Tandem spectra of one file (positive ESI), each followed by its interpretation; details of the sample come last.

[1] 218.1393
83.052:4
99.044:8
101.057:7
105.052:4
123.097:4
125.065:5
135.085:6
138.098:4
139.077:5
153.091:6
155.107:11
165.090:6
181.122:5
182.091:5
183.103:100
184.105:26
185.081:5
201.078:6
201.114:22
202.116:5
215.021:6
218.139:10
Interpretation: Likely formula C10H16O4 ([M+NH4]+, ion C10H20NO4+). A better scan would help confirm this. Eluted at 124 s.
Annotated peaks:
- 218.139: C10H20NO4+ precursor
- 183.103: C10H15O3+ (loss of H2O + NH3)
- 165.090: C10H13O2+ (loss of 2 H2O + NH3)
- 155.107: C9H15O2+ (loss of CH5NO2)
- 153.091: C9H13O2+ (loss of CH7NO2)
- 99.044: C5H7O2+
Possible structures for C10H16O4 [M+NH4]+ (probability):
- 6,9-dioxo-decanoic acid, CC(=O)CCC(=O)CCCCC(=O)O, p=0.29
- 2-[1-(carboxymethyl)cyclohexyl]acetic acid, O=C(O)CC1(CC(=O)O)CCCCC1, p=0.04
- other, p=0.67

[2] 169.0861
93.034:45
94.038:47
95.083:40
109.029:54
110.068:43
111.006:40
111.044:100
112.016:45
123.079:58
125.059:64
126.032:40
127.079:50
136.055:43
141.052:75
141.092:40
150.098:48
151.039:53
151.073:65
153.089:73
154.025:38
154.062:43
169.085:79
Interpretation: Likely formula C9H12O3 ([M+H]+, ion C9H13O3+). Eluted at 116 s.

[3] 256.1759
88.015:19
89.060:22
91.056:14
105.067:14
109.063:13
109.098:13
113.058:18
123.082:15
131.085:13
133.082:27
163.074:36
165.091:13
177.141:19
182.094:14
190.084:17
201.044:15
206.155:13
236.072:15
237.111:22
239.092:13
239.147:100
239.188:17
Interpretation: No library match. No formula scored well. Eluted at 112 s.

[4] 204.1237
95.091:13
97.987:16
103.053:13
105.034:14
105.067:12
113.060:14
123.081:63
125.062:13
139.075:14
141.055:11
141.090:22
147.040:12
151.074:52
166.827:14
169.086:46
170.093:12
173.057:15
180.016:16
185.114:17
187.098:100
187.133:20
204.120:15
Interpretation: Ion formula C9H18NO4+; adduct and structure open. Eluted at 116 s.

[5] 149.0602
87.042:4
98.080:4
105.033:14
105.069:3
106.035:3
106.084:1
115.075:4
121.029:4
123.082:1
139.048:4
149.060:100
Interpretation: Likely formula C9H8O2 ([M+H]+, ion C9H9O2+). Eluted at 120 s.

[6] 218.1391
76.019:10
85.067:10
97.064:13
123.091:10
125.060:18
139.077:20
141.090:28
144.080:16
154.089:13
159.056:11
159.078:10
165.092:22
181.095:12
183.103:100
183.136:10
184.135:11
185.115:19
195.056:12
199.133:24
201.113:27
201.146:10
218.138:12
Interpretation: Ion formula C10H20NO4+; adduct and structure open. Eluted at 110 s.

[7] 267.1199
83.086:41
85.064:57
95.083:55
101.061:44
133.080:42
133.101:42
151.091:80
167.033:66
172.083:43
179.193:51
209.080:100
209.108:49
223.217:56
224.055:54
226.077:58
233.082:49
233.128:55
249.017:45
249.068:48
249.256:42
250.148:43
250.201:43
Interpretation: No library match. No formula scored well. By mass alone: 83.086 C6H11+. Eluted at 116 s.

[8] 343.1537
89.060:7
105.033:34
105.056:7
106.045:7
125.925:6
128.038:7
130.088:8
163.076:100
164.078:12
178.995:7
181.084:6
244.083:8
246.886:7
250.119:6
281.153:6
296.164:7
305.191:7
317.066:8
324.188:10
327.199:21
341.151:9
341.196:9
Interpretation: Ion formula C20H23O5+; adduct and structure open. Eluted at 120 s.

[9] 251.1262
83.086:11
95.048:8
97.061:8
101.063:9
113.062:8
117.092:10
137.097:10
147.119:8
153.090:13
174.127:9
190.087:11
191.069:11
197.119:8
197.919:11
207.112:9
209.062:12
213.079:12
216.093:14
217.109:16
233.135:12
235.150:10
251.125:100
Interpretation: Tentative composition C12H20NaO4+. Eluted at 122 s.

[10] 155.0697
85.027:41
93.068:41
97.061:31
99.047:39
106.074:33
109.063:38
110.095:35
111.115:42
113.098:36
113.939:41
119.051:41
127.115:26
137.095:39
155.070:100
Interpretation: Tentative composition C8H11O3+. A better scan would help confirm this. Eluted at 113 s.

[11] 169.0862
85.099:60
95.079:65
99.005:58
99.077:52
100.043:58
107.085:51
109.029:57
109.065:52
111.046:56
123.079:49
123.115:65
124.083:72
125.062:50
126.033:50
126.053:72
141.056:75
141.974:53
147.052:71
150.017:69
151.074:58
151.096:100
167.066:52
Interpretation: Likely formula C9H12O3 ([M+H]+, ion C9H13O3+). Much of the strong signal is not assigned to this ion. Eluted at 110 s.

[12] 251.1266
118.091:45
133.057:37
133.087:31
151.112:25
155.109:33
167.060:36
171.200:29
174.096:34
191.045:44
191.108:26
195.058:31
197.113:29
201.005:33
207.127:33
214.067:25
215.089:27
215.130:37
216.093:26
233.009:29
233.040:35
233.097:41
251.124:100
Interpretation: Tentative composition C12H20NaO4+. A better scan would help confirm this. Much of the strong signal is not assigned to this ion. Eluted at 112 s.

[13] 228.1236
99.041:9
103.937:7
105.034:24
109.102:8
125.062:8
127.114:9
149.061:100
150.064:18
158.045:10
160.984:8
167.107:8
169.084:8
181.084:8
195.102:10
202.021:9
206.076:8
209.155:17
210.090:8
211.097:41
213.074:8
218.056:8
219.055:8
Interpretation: Ion formula C11H18NO4+; adduct and structure open. Eluted at 101 s.

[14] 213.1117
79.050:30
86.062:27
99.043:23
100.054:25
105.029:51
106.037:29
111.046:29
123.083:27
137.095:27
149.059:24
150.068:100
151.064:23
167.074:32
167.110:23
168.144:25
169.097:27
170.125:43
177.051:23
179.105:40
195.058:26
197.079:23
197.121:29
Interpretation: Tentative composition C11H17O4+. A better scan would help confirm this. Much of the strong signal is not assigned to this ion. Eluted at 111 s.

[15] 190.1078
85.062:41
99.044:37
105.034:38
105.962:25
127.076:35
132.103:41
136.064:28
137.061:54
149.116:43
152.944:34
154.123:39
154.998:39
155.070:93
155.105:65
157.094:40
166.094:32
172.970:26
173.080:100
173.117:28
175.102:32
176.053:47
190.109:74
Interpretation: Ion formula C8H16NO4+; adduct and structure open. Much of the strong signal is not assigned to this ion. Eluted at 105 s.

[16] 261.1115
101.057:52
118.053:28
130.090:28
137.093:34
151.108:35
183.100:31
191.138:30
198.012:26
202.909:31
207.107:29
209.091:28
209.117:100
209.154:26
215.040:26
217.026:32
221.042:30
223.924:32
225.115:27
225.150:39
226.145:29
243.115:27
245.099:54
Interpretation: Tentative composition C13H18NaO4+. Another ion of the same compound would help confirm this. Much of the strong signal is not assigned to this ion. Eluted at 106 s.

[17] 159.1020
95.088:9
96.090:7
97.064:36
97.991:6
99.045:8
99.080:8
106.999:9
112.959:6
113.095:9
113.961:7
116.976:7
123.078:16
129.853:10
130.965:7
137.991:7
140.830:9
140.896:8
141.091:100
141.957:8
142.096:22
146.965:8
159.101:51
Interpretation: Ion formula C8H15O3+; adduct and structure open. A better scan would help confirm this. Eluted at 103 s.
Annotated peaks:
- 159.101: C8H15O3+ precursor
- 141.091: C8H13O2+ (loss of H2O)
- 113.095: C7H13O+ (loss of CH2O2)
- 99.080: C6H11O+ (loss of C2H4O2)
- 99.045: C5H7O2+ (loss of C3H8O)

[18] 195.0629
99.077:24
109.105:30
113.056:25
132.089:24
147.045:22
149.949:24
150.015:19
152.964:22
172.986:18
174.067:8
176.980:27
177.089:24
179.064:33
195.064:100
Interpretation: Ion formula C8H12NaO4+; adduct and structure open. Another ion of the same compound would help confirm this. Much of the strong signal is not assigned to this ion. Eluted at 104 s.

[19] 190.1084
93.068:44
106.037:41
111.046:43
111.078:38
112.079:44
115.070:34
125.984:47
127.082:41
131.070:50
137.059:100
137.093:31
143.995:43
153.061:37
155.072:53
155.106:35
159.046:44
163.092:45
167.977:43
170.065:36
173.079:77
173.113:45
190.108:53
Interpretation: Tentative composition C8H16NO4+. Much of the strong signal is not assigned to this ion. Eluted at 102 s.

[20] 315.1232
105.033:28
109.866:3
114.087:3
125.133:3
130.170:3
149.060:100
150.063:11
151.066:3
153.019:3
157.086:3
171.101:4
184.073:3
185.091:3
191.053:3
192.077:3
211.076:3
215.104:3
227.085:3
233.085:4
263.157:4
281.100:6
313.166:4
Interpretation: Likely Diethylene glycol dibenzoate, O=C(OCCOCCOC(=O)c1ccccc1)c1ccccc1 or a close isomer (C18H18O5, [M+H]+). Eluted at 119 s.
Annotated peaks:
- 149.060: C9H9O2+
- 105.033: C7H5O+
Possible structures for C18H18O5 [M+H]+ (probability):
- Diethylene glycol dibenzoate, O=C(OCCOCCOC(=O)c1ccccc1)c1ccccc1, p=0.40
- other, p=0.60

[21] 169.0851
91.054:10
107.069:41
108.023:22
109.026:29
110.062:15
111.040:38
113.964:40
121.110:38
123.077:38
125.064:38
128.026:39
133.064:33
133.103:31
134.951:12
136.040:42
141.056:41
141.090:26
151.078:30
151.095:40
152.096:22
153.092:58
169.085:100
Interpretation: Ion formula C9H13O3+; adduct and structure open. A better scan would help confirm this. Eluted at 106 s.

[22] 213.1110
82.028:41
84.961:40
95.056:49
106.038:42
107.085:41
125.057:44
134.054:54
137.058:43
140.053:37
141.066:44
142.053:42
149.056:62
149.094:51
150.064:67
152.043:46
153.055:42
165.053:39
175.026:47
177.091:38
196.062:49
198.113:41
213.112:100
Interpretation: Tentative composition C11H17O4+. A better scan would help confirm this. Much of the strong signal is not assigned to this ion. Eluted at 105 s.

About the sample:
Sample origin: Homo sapiens
Mass spectrometer: maXis
Preparation in this study: Swabs of body sites and surfboard extracted; C18 reversed-phase LC-MS in positive mode on a maXis QTOF.
This injection: method: C18 reversed phase, positive mode, maXis; material: surfboard surface swab
Study: Surferbiome Ireland
